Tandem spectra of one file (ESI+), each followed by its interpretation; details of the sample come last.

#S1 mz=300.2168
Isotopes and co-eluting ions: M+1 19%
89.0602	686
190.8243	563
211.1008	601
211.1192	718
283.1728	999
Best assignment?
Best ion formula, uncertain: C16H30NO4+. A better scan would help confirm this. Elutes at 14.8 min. Energy setting: 30.

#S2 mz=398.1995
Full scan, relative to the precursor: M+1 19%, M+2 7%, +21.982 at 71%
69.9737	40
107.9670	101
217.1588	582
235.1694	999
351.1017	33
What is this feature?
Best ion formula, uncertain: C20H32NO5S+. Class: Carboxylic acids and derivatives. Elutes at 14.9 min. Energy setting: 30.
Assigned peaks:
69.9737 C2NS+
217.1588 C15H21O+ (loss of C5H11NO4S)
235.1694 C15H23O2+ (loss of C5H9NO3S)

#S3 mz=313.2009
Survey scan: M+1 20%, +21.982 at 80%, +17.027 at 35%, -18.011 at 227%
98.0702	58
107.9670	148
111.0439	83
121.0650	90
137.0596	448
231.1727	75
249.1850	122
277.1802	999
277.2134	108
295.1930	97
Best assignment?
Likely formula C17H28O5 ([M+H]+, ion C17H29O5+). Elutes at 15.1 min. Energy setting: 30.
Structure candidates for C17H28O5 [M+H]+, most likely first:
11-(2-hydroxy-3,4-dimethyl-5-oxofuran-2-yl)undecanoic acid, CC1=C(C)C(O)(CCCCCCCCCCC(=O)O)OC1=O: 45%
not listed: 55%
Assigned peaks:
111.0439 C6H7O2+
121.0650 C8H9O+ (loss of C9H20O4)
137.0596 C8H9O2+ (loss of C9H20O3)
249.1850 C16H25O2+ (loss of CH2O2 + H2O)
277.1802 C17H25O3+ (loss of 2 H2O)

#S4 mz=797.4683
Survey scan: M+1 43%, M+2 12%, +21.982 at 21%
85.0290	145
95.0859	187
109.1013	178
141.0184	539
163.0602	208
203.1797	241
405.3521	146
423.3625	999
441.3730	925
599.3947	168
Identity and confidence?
[M+H]+ of C42H68O14; a weak lead is Soyasaponin III, CC1(C)CC(O)C2(C)CCC3(C)C(=CCC4C5(C)CCC(OC6OC(C(=O)O)C(O)C(O)C6OC6OC(CO)C(O)C(O)C6O)C(C)(CO)C5CCC43C)C2C1 or something close to it. Elutes at 15.1 min. Energy setting: 30.
Structure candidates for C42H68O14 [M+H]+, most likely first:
Soyasaponin III, CC1(C)CC(O)C2(C)CCC3(C)C(=CCC4C5(C)CCC(OC6OC(C(=O)O)C(O)C(O)C6OC6OC(CO)C(O)C(O)C6O)C(C)(CO)C5CCC43C)C2C1: 29%
not listed: 71%
Assigned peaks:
85.0290 C4H5O2+
95.0859 C7H11+
109.1013 C8H13+
141.0184 C6H5O4+
163.0602 C6H11O5+
203.1797 C15H23+
405.3521 C30H45+
423.3625 C30H47O+
441.3730 C30H49O2+
599.3947 C36H55O7+ (loss of C6H14O7)

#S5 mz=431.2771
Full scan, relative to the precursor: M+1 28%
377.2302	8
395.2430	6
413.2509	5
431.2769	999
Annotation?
Composition C24H40NaO5+; not identified further. Another ion of the same compound would help confirm this. Elutes at 14.9 min. Energy setting: 30.

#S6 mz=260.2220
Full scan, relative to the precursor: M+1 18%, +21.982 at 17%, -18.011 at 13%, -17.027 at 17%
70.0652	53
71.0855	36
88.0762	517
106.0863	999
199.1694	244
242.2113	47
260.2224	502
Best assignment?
Likely N,N-bis(2-hydroxyethyl)decanamide, CCCCCCCCCC(=O)N(CCO)CCO (C14H29NO3, [M+H]+). Class: Fatty Acyls. Elutes at 14.8 min. Energy setting: 30.
Structure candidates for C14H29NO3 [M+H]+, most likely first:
N,N-bis(2-hydroxyethyl)decanamide, CCCCCCCCCC(=O)N(CCO)CCO: 77%
not listed: 23%
Assigned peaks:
70.0652 C4H8N+ (loss of C10H22O3)
88.0762 C4H10NO+ (loss of C10H20O2)
106.0863 C4H12NO2+ (loss of C10H18O)
199.1694 C12H23O2+ (loss of C2H7NO)
242.2113 C14H28NO2+ (loss of H2O)
260.2224 precursor

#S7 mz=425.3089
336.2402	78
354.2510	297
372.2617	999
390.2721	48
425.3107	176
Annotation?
Composition C24H42NO5+; not identified further. The selected precursor is its M+1 isotope peak. Elutes at 14.8 min. Energy setting: 30.

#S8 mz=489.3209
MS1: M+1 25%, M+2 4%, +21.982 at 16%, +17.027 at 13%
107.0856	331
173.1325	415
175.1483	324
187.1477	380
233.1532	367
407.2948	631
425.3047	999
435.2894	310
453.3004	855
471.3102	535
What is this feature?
Neutral losses: H2O to 471.3102, 2 H2O to 453.3004, 3 H2O to 435.2894, CH2O2 + H2O to 425.3047. Small ions: 173.1325 C13H17+, 107.0856 C8H11+. Elutes at 15.0 min. Energy setting: 30.

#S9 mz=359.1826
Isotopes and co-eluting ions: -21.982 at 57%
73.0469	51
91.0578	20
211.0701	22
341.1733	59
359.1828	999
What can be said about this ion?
Best ion formula, uncertain: C19H28NaO5+. Elutes at 14.9 min. Energy setting: 30.

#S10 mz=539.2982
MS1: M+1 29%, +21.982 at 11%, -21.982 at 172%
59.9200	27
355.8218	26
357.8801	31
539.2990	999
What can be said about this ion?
Composition C30H44NaO7+; not identified further. Another ion of the same compound would help confirm this. Elutes at 14.7 min. Energy setting: 30.

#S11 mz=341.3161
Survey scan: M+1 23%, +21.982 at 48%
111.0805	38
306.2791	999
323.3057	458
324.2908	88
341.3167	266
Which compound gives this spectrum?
Tentatively the lipid FA 18:1;O amide of ethylenediamine (C20H40N2O2, [M+H]+). Elutes at 14.9 min. Energy setting: 30.
Assigned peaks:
306.2791 C20H36NO+ (loss of H2O + NH3)
323.3057 C20H39N2O+ (loss of H2O)
324.2908 C20H38NO2+ (loss of NH3)
341.3167 precursor

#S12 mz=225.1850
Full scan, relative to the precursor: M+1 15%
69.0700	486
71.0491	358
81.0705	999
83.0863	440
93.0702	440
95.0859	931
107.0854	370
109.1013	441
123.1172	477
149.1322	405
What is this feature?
Small ions: 149.1322 C11H17+, 123.1172 C9H15+, 109.1013 C8H13+, 107.0854 C8H11+, 95.0859 C7H11+, 93.0702 C7H9+, 71.0491 C4H7O+, 69.0700 C5H9+. Elutes at 15.1 min. Energy setting: 30.

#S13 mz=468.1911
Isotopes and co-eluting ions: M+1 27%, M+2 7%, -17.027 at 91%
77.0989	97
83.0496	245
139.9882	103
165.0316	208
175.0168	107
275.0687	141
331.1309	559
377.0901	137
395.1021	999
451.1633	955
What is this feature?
Small ions: 83.0496 C5H7O+. Elutes at 14.7 min. Energy setting: 30.

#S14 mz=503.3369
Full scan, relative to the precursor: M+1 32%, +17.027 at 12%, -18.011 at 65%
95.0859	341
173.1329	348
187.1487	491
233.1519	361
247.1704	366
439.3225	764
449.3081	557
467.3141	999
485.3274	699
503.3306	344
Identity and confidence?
Composition C30H47O6+; not identified further. Elutes at 14.7 min. Energy setting: 30.
Structure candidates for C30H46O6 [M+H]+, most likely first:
ilexgeninA, CC1CCC2(C(=O)O)CCC3(C)C(=CCC4C5(C)CCC(O)C(C)(C(=O)O)C5CCC43C)C2C1(C)O: 6%
Medicagenic acid, CC1(C)CCC2(C(=O)O)CCC3(C)C(=CCC4C5(C)CC(O)C(O)C(C)(C(=O)O)C5CCC43C)C2C1: 5%
not listed: 89%
Assigned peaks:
95.0859 C7H11+
173.1329 C13H17+
187.1487 C14H19+
247.1704 C16H23O2+
439.3225 C29H43O3+ (loss of CH2O2 + H2O)
485.3274 C30H45O5+ (loss of H2O)

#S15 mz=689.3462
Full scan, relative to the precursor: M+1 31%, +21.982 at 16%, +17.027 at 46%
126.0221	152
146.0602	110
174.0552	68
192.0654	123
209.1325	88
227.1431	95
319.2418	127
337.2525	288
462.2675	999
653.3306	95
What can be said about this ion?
Best ion formula, uncertain: C36H53N2O9S+. Elutes at 14.9 min. Energy setting: 30.
Structure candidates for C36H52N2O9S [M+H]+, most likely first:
CC(CCC(=O)NCCS(=O)(=O)O)C1CCC2C3C(O)CC4CC(OC(=O)CC5C(=O)Nc6ccccc65)CCC4(C)C3CC(O)C12C (in silico): 16%
not listed: 84%
Assigned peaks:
126.0221 C2H8NO3S+
146.0602 C9H8NO+
174.0552 C10H8NO2+
192.0654 C10H10NO3+
227.1431 C16H19O+
462.2675 C26H40NO4S+

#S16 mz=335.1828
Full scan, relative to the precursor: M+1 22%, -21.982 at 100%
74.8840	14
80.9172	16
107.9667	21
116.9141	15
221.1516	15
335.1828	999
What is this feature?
Best ion formula, uncertain: C17H28NaO5+. Another ion of the same compound would help confirm this. Elutes at 15.1 min. Energy setting: 30.

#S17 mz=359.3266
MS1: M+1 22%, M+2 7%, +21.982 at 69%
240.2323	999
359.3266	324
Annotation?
Likely CCCCCCCCCCCC(=O)NCCC[N+](C)(C)CC(O)CO or a close isomer (C20H43N2O3, [M]+). Class: Fatty Acyls. Elutes at 14.7 min. Energy setting: 30.
Structure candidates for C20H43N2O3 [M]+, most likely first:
CCCCCCCCCCCC(=O)NCCC[N+](C)(C)CC(O)CO: 73%
not listed: 27%
Assigned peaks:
240.2323 C15H30NO+ (loss of C5H13NO2)
359.3266 precursor

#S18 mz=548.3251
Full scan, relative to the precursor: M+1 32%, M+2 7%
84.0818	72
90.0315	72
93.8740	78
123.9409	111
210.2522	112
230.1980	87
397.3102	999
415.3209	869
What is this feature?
Best ion formula, uncertain: C27H50NO8S+. A better scan would help confirm this. Elutes at 15.2 min. Energy setting: 30.

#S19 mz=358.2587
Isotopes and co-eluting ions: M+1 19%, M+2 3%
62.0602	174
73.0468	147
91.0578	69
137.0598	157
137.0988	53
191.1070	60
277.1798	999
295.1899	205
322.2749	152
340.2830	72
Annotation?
Best ion formula, uncertain: C19H36NO5+. A better scan would help confirm this. Elutes at 15.0 min. Energy setting: 30.
Assigned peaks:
62.0602 C2H8NO+
137.0598 C8H9O2+
191.1070 C12H15O2+ (loss of C7H21NO3)
277.1798 C17H25O3+ (loss of C2H11NO2)
295.1899 C17H27O4+ (loss of C2H9NO)

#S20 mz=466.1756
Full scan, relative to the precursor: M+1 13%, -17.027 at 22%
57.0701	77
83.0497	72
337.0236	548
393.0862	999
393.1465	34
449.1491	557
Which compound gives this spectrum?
Neutral losses: NH3 to 449.1491. Formula candidates: C26H26F2N3OS+ 0.68. Assuming C26H26F2N3OS+: peaks explained: 449.1491 C26H23F2N2OS+, 393.0862 C22H15F2N2OS+, 83.0497 C5H7O+, 57.0701 C4H9+. Elutes at 15.2 min. Energy setting: 30.

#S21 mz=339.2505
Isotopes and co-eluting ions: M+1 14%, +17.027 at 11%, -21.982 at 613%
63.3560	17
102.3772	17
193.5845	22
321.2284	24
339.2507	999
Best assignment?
Composition C18H36NaO4+; not identified further. Another ion of the same compound would help confirm this. Elutes at 15.2 min. Energy setting: 30.

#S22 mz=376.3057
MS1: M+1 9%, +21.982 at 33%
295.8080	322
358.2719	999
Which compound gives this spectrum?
Best ion formula, uncertain: C20H42NO5+. Another ion of the same compound would help confirm this. Elutes at 15.0 min. Energy setting: 30.

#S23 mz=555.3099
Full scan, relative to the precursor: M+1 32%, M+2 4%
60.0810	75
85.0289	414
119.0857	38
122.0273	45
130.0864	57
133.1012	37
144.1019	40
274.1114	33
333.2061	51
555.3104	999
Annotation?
Formula candidates: C28H47N2O7S+ 0.75. Assuming C28H47N2O7S+: assigned ions: 333.2061 C20H29O4+, 274.1114 C12H20NO4S+, 144.1019 C7H14NO2+, 133.1012 C10H13+, 130.0864 C6H12NO2+, 122.0273 C3H8NO2S+, 119.0857 C9H11+, 85.0289 C4H5O2+, 60.0810 C3H10N+. Elutes at 14.9 min. Energy setting: 30.

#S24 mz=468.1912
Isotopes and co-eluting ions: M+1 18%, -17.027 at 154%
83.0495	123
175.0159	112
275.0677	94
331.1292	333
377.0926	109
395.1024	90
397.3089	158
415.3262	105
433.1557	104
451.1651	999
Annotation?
Neutral losses: NH3 to 451.1651. Small ions: 83.0495 C5H7O+. Elutes at 15.2 min. Energy setting: 30.

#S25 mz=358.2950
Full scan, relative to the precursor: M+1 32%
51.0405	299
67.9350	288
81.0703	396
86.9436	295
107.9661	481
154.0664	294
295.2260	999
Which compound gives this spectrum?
Best ion formula, uncertain: C20H40NO4+. A better scan would help confirm this. Elutes at 15.1 min. Energy setting: 30.

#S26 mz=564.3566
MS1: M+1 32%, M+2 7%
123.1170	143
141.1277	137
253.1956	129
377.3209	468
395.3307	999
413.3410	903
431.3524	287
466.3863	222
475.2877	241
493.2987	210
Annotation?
Likely formula C28H50O8S ([M+NH4]+, ion C28H54NO8S+). Elutes at 15.0 min. Energy setting: 30.

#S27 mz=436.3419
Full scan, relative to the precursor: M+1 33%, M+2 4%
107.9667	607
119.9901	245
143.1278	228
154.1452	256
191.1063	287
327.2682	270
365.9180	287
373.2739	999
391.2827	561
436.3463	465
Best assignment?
Best ion formula, uncertain: C26H46NO4+. Elutes at 15.3 min. Energy setting: 30.

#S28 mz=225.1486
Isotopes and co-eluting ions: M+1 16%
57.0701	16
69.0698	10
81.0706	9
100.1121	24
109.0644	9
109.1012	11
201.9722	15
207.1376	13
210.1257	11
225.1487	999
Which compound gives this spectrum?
Likely formula C13H20O3 ([M+H]+, ion C13H21O3+). Elutes at 14.7 min. Energy setting: 30.
Assigned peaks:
57.0701 C4H9+ (loss of C9H12O3)
69.0698 C5H9+ (loss of C8H12O3)
81.0706 C6H9+ (loss of C7H12O3)
109.0644 C7H9O+ (loss of C6H12O2)
109.1012 C8H13+ (loss of C5H8O3)
207.1376 C13H19O2+ (loss of H2O)
210.1257 C12H18O3+•
225.1487 precursor

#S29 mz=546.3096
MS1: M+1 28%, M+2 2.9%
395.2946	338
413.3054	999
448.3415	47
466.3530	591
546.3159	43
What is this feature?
Best ion formula, uncertain: C27H48NO8S+. Elutes at 15.0 min. Energy setting: 30.

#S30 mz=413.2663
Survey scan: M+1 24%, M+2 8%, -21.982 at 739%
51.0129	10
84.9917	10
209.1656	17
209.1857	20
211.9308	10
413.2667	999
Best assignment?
Composition C24H38NaO4+; not identified further. Another ion of the same compound would help confirm this. Elutes at 15.3 min. Energy setting: 30.

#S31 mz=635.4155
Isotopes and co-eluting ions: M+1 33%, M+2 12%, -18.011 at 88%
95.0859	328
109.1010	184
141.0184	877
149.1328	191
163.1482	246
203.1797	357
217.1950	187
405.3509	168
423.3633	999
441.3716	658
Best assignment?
Likely formula C36H58O9 ([M+H]+, ion C36H59O9+). Elutes at 14.8 min. Energy setting: 30.
Structure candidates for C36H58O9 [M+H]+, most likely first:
soyasapogenol B 3-O-beta-glucuronide, CC1(C)CC(O)C2(C)CCC3(C)C(=CCC4C5(C)CCC(OC6OC(C(=O)O)C(O)C(O)C6O)C(C)(CO)C5CCC43C)C2C1: 17%
not listed: 83%
Assigned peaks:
95.0859 C7H11+
109.1010 C8H13+
141.0184 C6H5O4+
149.1328 C11H17+
163.1482 C12H19+
203.1797 C15H23+
217.1950 C16H25+
405.3509 C30H45+
423.3633 C30H47O+

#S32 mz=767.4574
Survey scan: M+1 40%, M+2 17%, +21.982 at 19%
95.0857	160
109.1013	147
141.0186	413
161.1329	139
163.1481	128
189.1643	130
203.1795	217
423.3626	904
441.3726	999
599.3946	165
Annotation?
Likely Soyasaponin IV, CC1(C)CC(O)C2(C)CCC3(C)C(=CCC4C5(C)CCC(OC6OC(C(=O)O)C(O)C(O)C6OC6OCC(O)C(O)C6O)C(C)(CO)C5CCC43C)C2C1 or a close isomer (C41H66O13, [M+H]+). Elutes at 15.2 min. Energy setting: 30.
Structure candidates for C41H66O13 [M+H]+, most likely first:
Soyasaponin IV, CC1(C)CC(O)C2(C)CCC3(C)C(=CCC4C5(C)CCC(OC6OC(C(=O)O)C(O)C(O)C6OC6OCC(O)C(O)C6O)C(C)(CO)C5CCC43C)C2C1: 30%
CC1(C)CC(O)C2(C)CCC3(C)C(=CCC4C5(C)CCC(OC6OC(C(=O)O)C(O)C(O)C6OC6OC(CO)C(O)C6O)C(C)(CO)C5CCC43C)C2C1: 5%
not listed: 65%
Assigned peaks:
95.0857 C7H11+
109.1013 C8H13+
141.0186 C6H5O4+
161.1329 C12H17+
163.1481 C12H19+
189.1643 C14H21+
203.1795 C15H23+
423.3626 C30H47O+
441.3726 C30H49O2+
599.3946 C36H55O7+ (loss of C5H12O6)

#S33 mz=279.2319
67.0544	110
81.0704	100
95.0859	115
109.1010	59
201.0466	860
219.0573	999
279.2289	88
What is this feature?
Composition C18H31O2+; not identified further. Another ion of the same compound would help confirm this. The spectrum may be mixed. Elutes at 14.7 min. Energy setting: 30.

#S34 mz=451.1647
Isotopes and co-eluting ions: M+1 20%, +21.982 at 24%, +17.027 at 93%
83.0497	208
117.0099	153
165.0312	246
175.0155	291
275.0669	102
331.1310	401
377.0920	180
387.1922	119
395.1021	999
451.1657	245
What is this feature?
Neutral losses: C4H8 to 395.1021. Small ions: 83.0497 C5H7O+. Elutes at 14.7 min. Energy setting: 30.

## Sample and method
Instrument: Thermo Q Exactive Orbitrap
Study design: Mouse intestinal contents were profiled by untargeted metabolomics to see how enterotoxigenic Bacteroides fragilis and its toxin BFT change the gut metabolome.
Run type: pooled QC
Sample: material: Feces; chromatography: Reversed phase; Thermo Hypersil GOLD aQ (100 x 2.1mm,1.9um)
Study: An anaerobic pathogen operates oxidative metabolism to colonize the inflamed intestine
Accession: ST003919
